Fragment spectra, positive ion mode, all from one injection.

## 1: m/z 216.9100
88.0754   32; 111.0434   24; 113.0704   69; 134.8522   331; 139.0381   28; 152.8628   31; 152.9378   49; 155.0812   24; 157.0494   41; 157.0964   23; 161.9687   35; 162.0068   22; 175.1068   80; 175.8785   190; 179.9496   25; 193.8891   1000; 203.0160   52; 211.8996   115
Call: Likely inorganic or metal-containing ion. It comes off at 0.7 min.

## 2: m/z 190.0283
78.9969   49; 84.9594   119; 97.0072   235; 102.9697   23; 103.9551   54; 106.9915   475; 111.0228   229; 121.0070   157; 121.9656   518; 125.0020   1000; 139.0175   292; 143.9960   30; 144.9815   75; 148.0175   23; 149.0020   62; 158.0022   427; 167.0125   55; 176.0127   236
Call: Losses from the precursor: CH4O to 158.0022, C5H8 to 121.9656. No confident formula. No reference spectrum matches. It comes off at 0.8 min.

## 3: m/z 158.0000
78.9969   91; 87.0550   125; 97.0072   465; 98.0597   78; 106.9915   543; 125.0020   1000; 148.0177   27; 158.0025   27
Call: No confident formula. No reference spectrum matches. It comes off at 2.3 min.

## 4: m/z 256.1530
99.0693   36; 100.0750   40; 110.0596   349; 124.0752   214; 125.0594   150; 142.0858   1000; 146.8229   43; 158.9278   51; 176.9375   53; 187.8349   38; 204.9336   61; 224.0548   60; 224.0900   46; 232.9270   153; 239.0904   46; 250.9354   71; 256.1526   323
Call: Best ion formula, uncertain: C13H22NO4+. It comes off at 2.8 min.
Assigned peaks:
- 256.1526 C13H22NO4+ precursor
- 142.0858 C7H12NO2+ (loss of C6H10O2)
- 125.0594 C7H9O2+ (loss of C6H13NO2)
- 124.0752 C7H10NO+ (loss of C6H12O3)
- 110.0596 C6H8NO+ (loss of C7H14O3)
- 100.0750 C5H10NO+ (loss of C8H12O3)

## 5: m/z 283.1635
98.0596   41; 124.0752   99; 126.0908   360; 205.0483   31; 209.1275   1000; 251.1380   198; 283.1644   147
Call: Best ion formula, uncertain: C14H23N2O4+. It comes off at 3.5 min.
Assigned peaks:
- 283.1644 C14H23N2O4+ precursor
- 251.1380 C13H19N2O3+ (loss of CH4O)
- 209.1275 C11H17N2O2+ (loss of C3H6O2)
- 126.0908 C7H12NO+ (loss of C7H11NO3)
- 124.0752 C7H10NO+ (loss of C7H13NO3)
- 98.0596 C5H8NO+ (loss of C9H15NO3)

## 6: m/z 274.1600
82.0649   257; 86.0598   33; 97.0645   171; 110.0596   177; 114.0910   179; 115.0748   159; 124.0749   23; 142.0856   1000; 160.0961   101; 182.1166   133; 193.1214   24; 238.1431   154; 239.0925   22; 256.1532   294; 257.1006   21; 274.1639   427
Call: Fragments with one fitting formula: 114.0910 C6H12NO+, 97.0645 C6H9O+, 82.0649 C5H8N+. No confident formula. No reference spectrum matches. It comes off at 4.7 min.

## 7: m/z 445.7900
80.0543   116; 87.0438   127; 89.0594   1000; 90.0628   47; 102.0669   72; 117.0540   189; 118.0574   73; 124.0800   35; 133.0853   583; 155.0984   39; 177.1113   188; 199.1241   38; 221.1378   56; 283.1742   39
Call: Fragments with one fitting formula: 133.0853 C6H13O3+, 117.0540 C5H9O3+, 89.0594 C4H9O2+, 87.0438 C4H7O2+. No confident formula. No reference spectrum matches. It comes off at 5.2 min.

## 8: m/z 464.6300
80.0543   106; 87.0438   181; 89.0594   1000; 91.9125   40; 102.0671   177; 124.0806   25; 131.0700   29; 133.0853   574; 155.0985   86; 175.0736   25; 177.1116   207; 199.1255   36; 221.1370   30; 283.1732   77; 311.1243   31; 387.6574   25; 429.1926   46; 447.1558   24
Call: Fragments with one fitting formula: 133.0853 C6H13O3+, 89.0594 C4H9O2+, 87.0438 C4H7O2+. No confident formula. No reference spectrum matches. It comes off at 6.1 min.

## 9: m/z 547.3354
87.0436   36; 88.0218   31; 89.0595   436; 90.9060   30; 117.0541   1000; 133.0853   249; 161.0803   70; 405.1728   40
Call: Fragments with one fitting formula: 161.0803 C7H13O4+, 133.0853 C6H13O3+, 117.0541 C5H9O3+, 89.0595 C4H9O2+. No confident formula. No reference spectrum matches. It comes off at 6.2 min.

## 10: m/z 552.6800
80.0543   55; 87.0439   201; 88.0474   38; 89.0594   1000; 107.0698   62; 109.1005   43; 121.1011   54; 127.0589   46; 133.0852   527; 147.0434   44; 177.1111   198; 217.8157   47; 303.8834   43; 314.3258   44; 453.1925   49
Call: Fragments with one fitting formula: 133.0852 C6H13O3+, 121.1011 C9H13+, 107.0698 C4H11O3+, 89.0594 C4H9O2+, 87.0439 C4H7O2+. No confident formula. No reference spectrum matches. It comes off at 6.3 min.

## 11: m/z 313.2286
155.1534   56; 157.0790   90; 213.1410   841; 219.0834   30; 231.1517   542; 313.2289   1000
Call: Candidate ion formulas, none certain: C17H33N2OS+ (81% of fragment height). The first would be C17H32N2OS as [M+H]+. Under C17H33N2OS+: fragment formulas: 231.1517 C11H23N2OS+, 213.1410 C11H21N2S+, 157.0790 C7H13N2S+, 155.1534 C9H19N2+. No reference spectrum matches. It comes off at 7.7 min.

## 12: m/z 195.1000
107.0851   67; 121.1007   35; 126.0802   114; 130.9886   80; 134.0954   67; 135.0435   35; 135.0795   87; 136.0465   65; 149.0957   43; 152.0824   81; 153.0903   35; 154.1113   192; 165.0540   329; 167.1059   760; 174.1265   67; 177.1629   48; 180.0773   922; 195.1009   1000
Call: Ion C11H15O3+, likely [M+H]+ of C11H14O3; structure open. It comes off at 8.1 min.
Assigned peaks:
- 195.1009 C11H15O3+ precursor
- 180.0773 C10H12O3+•
- 167.1059 C10H15O2+ (loss of CO)
- 165.0540 C9H9O3+ (loss of C2H6)
- 149.0957 C10H13O+ (loss of CH2O2)
- 135.0795 C9H11O+ (loss of C2H4O2)
- 107.0851 C8H11+ (loss of C3H4O3)

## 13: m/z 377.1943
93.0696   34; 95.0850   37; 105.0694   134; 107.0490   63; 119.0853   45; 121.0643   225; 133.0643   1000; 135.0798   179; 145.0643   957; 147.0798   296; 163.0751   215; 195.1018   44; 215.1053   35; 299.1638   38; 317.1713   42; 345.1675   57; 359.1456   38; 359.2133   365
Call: Ion C21H29O6+, likely [M+H]+ of C21H28O6; structure open. It comes off at 8.2 min.
Assigned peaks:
- 345.1675 C20H25O5+ (loss of CH4O)
- 163.0751 C10H11O2+
- 147.0798 C10H11O+
- 145.0643 C10H9O+
- 135.0798 C9H11O+
- 133.0643 C9H9O+
- 121.0643 C8H9O+
- 119.0853 C9H11+
- 107.0490 C7H7O+
- 105.0694 C8H9+

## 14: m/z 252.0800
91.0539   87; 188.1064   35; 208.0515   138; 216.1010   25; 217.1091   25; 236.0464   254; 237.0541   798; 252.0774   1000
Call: Ion C13H15ClNO2+, likely [M+H]+ of C13H14ClNO2; structure open. It comes off at 8.6 min.
Assigned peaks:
- 252.0774 C13H15ClNO2+ precursor
- 237.0541 C12H12ClNO2+•
- 236.0464 C12H11ClNO2+ (loss of CH4)
- 208.0515 C11H11ClNO+ (loss of C2H4O)
- 188.1064 C12H14NO+ (loss of CHClO)
- 91.0539 C7H7+ (loss of C6H8ClNO2)

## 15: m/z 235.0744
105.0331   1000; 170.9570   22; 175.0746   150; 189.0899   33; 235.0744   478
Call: Best ion formula, uncertain: C16H11O2+. It comes off at 9.0 min.
Assigned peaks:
- 235.0744 C16H11O2+ precursor
- 105.0331 C7H5O+ (loss of C9H6O)

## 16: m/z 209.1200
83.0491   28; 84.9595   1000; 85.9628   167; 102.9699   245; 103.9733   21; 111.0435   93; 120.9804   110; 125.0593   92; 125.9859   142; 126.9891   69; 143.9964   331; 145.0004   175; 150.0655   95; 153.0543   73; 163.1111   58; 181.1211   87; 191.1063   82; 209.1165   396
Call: No confident formula. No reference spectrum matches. It comes off at 9.2 min.

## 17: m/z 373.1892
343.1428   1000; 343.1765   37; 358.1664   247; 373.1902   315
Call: Best ion formula, uncertain: C24H25N2O2+. It comes off at 9.3 min.
Assigned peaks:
- 373.1902 C24H25N2O2+ precursor
- 358.1664 C23H22N2O2+•
- 343.1428 C22H19N2O2+ (loss of C2H6)

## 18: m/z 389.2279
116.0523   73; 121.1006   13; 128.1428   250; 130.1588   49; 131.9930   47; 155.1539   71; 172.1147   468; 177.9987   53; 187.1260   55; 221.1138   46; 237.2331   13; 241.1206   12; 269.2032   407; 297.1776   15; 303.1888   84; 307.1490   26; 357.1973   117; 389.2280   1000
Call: Fragments with one fitting formula: 155.1539 C9H19N2+, 130.1588 C8H20N+, 128.1428 C8H18N+. No confident formula. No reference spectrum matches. It comes off at 9.4 min.

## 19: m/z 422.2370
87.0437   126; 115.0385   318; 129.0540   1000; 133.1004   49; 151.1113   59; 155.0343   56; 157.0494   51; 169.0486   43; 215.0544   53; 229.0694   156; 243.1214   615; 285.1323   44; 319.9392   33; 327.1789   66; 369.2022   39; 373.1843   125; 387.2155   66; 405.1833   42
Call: Candidate ion formulas, none certain: C19H36NO9+ (77% of fragment height). The first would be C19H32O9 as [M+NH4]+. Under C19H36NO9+: assigned ions: 373.1843 C18H29O8+, 327.1789 C17H27O6+, 243.1214 C12H19O5+, 229.0694 C10H13O6+, 215.0544 C9H11O6+, 169.0486 C8H9O4+, 157.0494 C7H9O4+, 151.1113 C10H15O+, 133.1004 C10H13+, 129.0540 C6H9O3+, 115.0385 C5H7O3+, 87.0437 C4H7O2+. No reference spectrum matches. It comes off at 9.4 min.

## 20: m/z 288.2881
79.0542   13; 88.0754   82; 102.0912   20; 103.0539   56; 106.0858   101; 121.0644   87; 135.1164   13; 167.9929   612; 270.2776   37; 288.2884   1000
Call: The ion is C17H38NO2+. It comes off at 9.6 min.

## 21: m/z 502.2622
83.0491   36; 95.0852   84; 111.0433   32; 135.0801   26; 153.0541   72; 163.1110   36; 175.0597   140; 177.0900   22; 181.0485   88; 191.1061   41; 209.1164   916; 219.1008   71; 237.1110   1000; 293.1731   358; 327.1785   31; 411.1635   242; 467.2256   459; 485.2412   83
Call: Best ion formula, uncertain: C24H40NO10+. It comes off at 9.7 min.
Assigned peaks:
- 467.2256 C24H35O9+ (loss of H2O + NH3)
- 293.1731 C17H25O4+
- 237.1110 C13H17O4+
- 219.1008 C13H15O3+
- 209.1164 C12H17O3+
- 191.1061 C12H15O2+
- 181.0485 C9H9O4+
- 175.0597 C7H11O5+
- 153.0541 C8H9O3+
- 95.0852 C7H11+

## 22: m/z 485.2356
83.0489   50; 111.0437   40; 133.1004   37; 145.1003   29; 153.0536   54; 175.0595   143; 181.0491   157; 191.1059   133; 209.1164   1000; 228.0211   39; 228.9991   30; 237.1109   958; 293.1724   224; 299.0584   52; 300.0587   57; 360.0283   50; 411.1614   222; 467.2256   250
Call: Best ion formula, uncertain: C24H37O10+. It comes off at 9.7 min.
Assigned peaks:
- 467.2256 C24H35O9+ (loss of H2O)
- 293.1724 C17H25O4+ (loss of C7H12O6)
- 237.1109 C13H17O4+
- 209.1164 C12H17O3+
- 191.1059 C12H15O2+
- 181.0491 C9H9O4+
- 175.0595 C7H11O5+
- 153.0536 C8H9O3+
- 83.0489 C5H7O+

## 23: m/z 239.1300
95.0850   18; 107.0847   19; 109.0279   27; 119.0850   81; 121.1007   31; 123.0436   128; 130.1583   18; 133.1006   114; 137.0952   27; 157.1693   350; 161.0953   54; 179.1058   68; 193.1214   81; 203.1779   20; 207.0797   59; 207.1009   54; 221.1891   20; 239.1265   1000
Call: Fragments with one fitting formula: 133.1006 C10H13+, 121.1007 C9H13+, 119.0850 C9H11+, 107.0847 C8H11+, 95.0850 C7H11+. No confident formula. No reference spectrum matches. It comes off at 9.8 min.

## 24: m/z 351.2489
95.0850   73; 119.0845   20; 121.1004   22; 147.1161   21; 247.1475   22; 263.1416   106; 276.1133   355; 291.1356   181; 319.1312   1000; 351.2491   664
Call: Best ion formula, uncertain: C19H36NaO4+. Another ion of the same compound would help confirm this. Some main peaks are unassigned, so the spectrum may be mixed. It comes off at 10.4 min.

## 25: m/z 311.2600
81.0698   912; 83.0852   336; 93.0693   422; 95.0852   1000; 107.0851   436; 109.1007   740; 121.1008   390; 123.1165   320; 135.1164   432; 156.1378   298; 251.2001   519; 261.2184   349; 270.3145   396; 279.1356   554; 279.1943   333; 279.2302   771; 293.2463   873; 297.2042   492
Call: Fragments with one fitting formula: 109.1007 C8H13+, 107.0851 C8H11+, 95.0852 C7H11+, 93.0693 C7H9+, 83.0852 C6H11+, 81.0698 C6H9+. No confident formula. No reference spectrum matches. It comes off at 10.4 min.

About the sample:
Source given for the study: environmental samples
Mass spectrometer: Q Exactive
Sample: method: C18 reverse phase, positive mode, Q Exactive; extract: solid phase extraction (PPL), methanol; material: soil dissolved organic matter; setting: Amazon rain-forest soil
Dataset: Soil DOM
Accession: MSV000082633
